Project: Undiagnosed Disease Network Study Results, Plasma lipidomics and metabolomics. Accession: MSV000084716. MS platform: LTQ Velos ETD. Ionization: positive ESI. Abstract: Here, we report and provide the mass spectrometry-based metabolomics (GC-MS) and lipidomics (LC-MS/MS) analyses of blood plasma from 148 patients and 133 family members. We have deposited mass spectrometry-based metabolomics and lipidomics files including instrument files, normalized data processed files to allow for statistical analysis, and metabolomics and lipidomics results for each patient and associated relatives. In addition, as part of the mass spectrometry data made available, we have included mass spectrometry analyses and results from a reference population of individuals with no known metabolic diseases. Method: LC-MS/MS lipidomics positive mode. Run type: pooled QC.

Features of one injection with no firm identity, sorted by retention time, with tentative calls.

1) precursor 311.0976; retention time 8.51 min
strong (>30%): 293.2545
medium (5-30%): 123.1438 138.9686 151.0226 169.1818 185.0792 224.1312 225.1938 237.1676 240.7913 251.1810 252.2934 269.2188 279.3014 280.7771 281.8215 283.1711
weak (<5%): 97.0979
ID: Likely siloxane background ion. This scan alone may not settle the call.

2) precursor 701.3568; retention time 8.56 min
strong (>30%): 245.0942 [C11H18O4P+] 401.2095 [C20H34O6P+]
medium (5-30%): 189.0318 [C7H10O4P+] 241.0635 402.2130
weak (<5%): 246.0976 301.1573
ID: Best ion formula, uncertain: C35H59O10P2+.

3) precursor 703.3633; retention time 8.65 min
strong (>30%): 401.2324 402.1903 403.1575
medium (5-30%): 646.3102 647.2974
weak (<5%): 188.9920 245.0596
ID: Best ion formula, uncertain: C35H59O10P2+. The selected precursor is its M+2 isotope peak.

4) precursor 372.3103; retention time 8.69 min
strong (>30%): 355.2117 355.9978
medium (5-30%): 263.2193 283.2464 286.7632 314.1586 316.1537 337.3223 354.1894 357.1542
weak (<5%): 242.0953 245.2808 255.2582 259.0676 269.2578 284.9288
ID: Best ion formula, uncertain: C21H42NO4+. Much of the strong signal is not assigned to this ion.

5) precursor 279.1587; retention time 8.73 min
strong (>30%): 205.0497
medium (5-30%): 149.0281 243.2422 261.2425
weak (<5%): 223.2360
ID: The ion is C16H23O4+. This scan alone may not settle the call. Much of the strong signal is not assigned to this ion.

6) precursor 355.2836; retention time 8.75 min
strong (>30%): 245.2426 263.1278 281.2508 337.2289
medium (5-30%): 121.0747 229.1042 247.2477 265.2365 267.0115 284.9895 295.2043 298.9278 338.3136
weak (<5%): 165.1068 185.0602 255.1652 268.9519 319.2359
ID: Best ion formula, uncertain: C21H39O4+. Much of the strong signal is not assigned to this ion.

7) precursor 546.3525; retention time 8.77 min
strong (>30%): 146.9819 [C2H5NaO4P+] 341.3051 [C21H41O3+] 487.2794 [C23H45NaO7P+ (C3H9N lost)]
medium (5-30%): 546.3535 [C26H54NNaO7P+ (precursor)]
weak (<5%): 104.1069 363.2872
ID: Likely the lipid LPC 18:0 (C26H54NO7P, [M+Na]+).

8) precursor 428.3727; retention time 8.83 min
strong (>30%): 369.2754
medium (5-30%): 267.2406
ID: Best ion formula, uncertain: C25H50NO4+. This scan alone may not settle the call. Much of the strong signal is not assigned to this ion.

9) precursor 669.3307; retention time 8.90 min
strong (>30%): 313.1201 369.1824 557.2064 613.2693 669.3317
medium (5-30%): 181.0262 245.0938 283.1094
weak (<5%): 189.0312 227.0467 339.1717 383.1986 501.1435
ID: Neutral losses: C4H8 to 613.2693. Candidate ion formulas, none certain: C34H55O9P2+, score 0.25.

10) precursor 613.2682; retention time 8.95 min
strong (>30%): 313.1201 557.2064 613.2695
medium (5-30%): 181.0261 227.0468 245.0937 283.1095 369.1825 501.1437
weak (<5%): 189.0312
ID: Neutral losses: C4H8 to 557.2064. Candidate ion formulas, none certain: C30H47O9P2+, score 0.24.

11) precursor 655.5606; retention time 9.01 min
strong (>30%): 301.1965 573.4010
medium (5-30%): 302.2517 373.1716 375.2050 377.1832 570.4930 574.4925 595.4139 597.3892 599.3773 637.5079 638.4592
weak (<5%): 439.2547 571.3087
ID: Best ion formula, uncertain: C38H75N2O6+. This scan alone may not settle the call.

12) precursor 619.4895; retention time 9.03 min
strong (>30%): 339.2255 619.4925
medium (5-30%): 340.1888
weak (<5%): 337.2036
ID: Best ion formula, uncertain: C36H68NaO6+. This scan alone may not settle the call. Much of the strong signal is not assigned to this ion.

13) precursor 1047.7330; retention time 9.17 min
strong (>30%): 104.1069 [C5H14NO+] 184.0734 [C5H15NO4P+] 524.3713
medium (5-30%): 506.3613 525.3748
ID: The ion is C52H109N2O14P2+.

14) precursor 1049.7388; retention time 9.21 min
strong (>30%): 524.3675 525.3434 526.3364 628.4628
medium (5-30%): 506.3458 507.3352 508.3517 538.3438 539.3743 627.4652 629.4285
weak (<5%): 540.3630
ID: The ion is C52H109N2O14P2+. The selected precursor is its M+2 isotope peak.

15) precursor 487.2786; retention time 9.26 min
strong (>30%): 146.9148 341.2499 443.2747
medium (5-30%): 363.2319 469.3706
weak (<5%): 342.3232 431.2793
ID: Best ion formula, uncertain: C23H45NaO7P+. This scan alone may not settle the call.
